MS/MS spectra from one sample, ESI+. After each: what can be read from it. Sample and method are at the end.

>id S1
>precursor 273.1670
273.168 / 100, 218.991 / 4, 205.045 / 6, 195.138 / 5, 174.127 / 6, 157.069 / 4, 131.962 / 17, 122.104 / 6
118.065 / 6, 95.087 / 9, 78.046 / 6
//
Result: Low-mass fragments fit 174.127 C12H16N+, 118.065 C8H8N+. tR 24.7 min.

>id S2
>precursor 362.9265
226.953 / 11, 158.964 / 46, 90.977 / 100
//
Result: Reads as salt cluster ion (C5H5O10Na6+). tR 24.7 min.

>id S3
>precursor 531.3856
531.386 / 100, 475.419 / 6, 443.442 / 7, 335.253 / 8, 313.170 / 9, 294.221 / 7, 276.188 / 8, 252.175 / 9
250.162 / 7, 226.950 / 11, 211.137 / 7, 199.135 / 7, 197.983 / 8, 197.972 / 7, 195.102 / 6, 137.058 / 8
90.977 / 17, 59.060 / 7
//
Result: Low-mass fragments fit 59.060 C2H7N2+. tR 24.7 min.

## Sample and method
Organism: Pseudomonas aeruginosa
MS platform: timsTOF Pro
Sample: medium: LB medium; method: reversed-phase C18 LC-MS, ESI positive, timsTOF Pro; material: bacterial cell pellet; strain: isolate CH2682; extract: methanol; time: grown to OD600 about 2
Dataset: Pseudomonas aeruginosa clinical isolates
Tags: Pseudomonas aeruginosa
Repository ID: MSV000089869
